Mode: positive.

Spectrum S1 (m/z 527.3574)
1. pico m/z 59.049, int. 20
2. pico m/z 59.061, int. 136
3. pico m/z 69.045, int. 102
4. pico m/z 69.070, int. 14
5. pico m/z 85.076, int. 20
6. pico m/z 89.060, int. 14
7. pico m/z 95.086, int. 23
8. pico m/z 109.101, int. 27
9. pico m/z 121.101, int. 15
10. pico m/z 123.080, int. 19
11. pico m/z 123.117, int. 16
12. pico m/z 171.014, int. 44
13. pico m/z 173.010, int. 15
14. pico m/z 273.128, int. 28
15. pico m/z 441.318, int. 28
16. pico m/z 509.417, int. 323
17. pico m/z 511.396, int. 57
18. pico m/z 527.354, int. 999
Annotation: Low-mass fragments fit 109.101 C8H13+, 95.086 C7H11+, 85.076 C4H9N2+, 69.045 C3H5N2+, 59.061 C2H7N2+, 59.049 C3H7O+. Formula: undetermined. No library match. Observed at 582 s.

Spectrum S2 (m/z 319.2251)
1. pico m/z 57.070, int. 24 = C4H9+
2. pico m/z 69.045, int. 208
3. pico m/z 69.070, int. 25 = C5H9+
4. pico m/z 71.086, int. 17 = C5H11+
5. pico m/z 81.070, int. 21 = C6H9+
6. pico m/z 83.086, int. 25 = C6H11+
7. pico m/z 85.101, int. 13 = C6H13+
8. pico m/z 89.060, int. 24
9. pico m/z 95.086, int. 41 = C7H11+
10. pico m/z 97.101, int. 21 = C7H13+
11. pico m/z 107.086, int. 17 = C8H11+
12. pico m/z 109.101, int. 55 = C8H13+
13. pico m/z 121.101, int. 17
14. pico m/z 123.081, int. 43
15. pico m/z 123.117, int. 25
16. pico m/z 149.133, int. 13 = C11H17+
17. pico m/z 171.014, int. 19
18. pico m/z 319.225, int. 999 = precursor
Annotation: Ion formula C18H32NaO3+; adduct and structure open. Another ion of the same compound would help confirm this. Observed at 583 s.

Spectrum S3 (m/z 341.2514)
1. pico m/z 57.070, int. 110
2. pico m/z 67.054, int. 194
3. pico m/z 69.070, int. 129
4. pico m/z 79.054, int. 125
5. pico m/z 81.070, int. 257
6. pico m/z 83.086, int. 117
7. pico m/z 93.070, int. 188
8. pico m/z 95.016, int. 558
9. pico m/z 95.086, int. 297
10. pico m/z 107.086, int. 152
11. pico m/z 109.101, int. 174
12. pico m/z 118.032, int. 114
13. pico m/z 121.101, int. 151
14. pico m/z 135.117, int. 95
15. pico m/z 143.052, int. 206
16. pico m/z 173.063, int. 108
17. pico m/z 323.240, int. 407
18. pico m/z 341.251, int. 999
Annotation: Neutral losses: H2O to 323.240. Low-mass fragments fit 135.117 C10H15+, 109.101 C8H13+, 107.086 C8H11+, 95.086 C7H11+, 93.070 C7H9+, 83.086 C6H11+, 81.070 C6H9+, 79.054 C6H7+, 69.070 C5H9+, 67.054 C5H7+, 57.070 C4H9+. Formula: undetermined. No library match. Observed at 587 s.

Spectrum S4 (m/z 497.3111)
1. pico m/z 59.061, int. 152
2. pico m/z 69.045, int. 923
3. pico m/z 81.070, int. 74 = C6H9+
4. pico m/z 95.049, int. 89 = C6H7O+
5. pico m/z 95.086, int. 92 = C7H11+
6. pico m/z 105.070, int. 70 = C8H9+
7. pico m/z 109.065, int. 75 = C7H9O+
8. pico m/z 109.101, int. 70 = C8H13+
9. pico m/z 123.081, int. 76
10. pico m/z 155.019, int. 157 = C3H7O7+
11. pico m/z 171.014, int. 999 = C3H7O8+
12. pico m/z 194.030, int. 95
13. pico m/z 239.113, int. 369 = C9H19O7+
14. pico m/z 261.221, int. 72 = C18H29O+
15. pico m/z 307.212, int. 136 = C15H31O6+
16. pico m/z 337.219, int. 138
17. pico m/z 463.305, int. 72
18. pico m/z 481.315, int. 347
Annotation: Ion formula probably C27H45O8+. Observed at 588 s.

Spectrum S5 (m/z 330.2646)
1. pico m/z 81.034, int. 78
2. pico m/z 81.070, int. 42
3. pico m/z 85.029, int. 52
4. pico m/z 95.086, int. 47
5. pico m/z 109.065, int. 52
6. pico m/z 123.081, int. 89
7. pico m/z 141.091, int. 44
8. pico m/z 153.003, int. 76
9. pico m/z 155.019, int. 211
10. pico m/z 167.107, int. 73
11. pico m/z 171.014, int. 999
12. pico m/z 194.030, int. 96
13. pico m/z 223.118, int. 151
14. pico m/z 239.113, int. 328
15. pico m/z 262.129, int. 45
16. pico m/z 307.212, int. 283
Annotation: Ion formula C18H36NO4+; adduct and structure open. A better scan would help confirm this. Much of the strong signal is not assigned to this ion. Observed at 589 s.

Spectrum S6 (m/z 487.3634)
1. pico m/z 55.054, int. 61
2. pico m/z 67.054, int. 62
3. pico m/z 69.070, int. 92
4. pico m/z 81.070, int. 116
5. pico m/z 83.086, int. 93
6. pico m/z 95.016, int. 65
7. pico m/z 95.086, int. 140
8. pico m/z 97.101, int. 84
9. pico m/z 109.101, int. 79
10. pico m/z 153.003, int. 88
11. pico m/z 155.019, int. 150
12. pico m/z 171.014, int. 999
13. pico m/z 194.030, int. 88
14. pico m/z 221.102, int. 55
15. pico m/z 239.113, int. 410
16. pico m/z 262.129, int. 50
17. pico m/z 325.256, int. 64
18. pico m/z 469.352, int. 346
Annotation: Low-mass fragments fit 109.101 C8H13+, 97.101 C7H13+, 95.086 C7H11+, 83.086 C6H11+, 81.070 C6H9+, 69.070 C5H9+, 67.054 C5H7+, 55.054 C4H7+. Formula: undetermined. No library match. Observed at 593 s.

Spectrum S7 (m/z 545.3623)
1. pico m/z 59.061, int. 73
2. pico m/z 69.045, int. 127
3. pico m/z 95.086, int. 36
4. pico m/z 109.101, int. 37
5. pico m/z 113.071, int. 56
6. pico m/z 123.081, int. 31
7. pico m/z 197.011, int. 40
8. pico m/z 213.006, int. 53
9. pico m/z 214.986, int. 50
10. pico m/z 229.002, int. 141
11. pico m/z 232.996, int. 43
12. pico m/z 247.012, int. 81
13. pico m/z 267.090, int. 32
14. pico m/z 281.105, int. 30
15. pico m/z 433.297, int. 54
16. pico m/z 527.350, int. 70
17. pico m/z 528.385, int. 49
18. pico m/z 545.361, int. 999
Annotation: Low-mass fragments fit 113.071 C5H9N2O+, 109.101 C8H13+, 95.086 C7H11+, 69.045 C3H5N2+, 59.061 C2H7N2+. Formula: undetermined. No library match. Observed at 594 s.

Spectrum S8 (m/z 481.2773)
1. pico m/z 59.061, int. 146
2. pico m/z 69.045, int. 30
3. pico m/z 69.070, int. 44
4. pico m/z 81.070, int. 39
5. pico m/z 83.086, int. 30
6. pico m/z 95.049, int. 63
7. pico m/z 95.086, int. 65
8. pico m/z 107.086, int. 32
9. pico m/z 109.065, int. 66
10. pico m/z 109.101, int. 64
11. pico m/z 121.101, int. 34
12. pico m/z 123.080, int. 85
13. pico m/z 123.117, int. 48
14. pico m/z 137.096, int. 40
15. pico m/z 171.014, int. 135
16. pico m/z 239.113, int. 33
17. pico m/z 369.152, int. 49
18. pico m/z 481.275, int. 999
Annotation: Low-mass fragments fit 137.096 C9H13O+, 109.101 C8H13+, 109.065 C7H9O+, 107.086 C8H11+, 95.086 C7H11+, 95.049 C6H7O+, 83.086 C6H11+, 81.070 C6H9+, 69.070 C5H9+, 69.045 C3H5N2+, 59.061 C2H7N2+. Formula: undetermined. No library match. Observed at 595 s.

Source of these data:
Mass spectrometer: Q Exactive
Study design: An interlaboratory ring trial of non-targeted LC-MS/MS for dissolved organic matter. Seawater DOM extract was mixed with different proportions of Synechococcus algal extract and compared with an algae-only sample and a process blank with standards.
Run type: pooled QC
Method: positive mode, Q Exactive, MS2 DDA
Project: DOM LCMS Interlab Ring Trial - Lab 2
Keywords: Interlab DOM LCMS ring trial
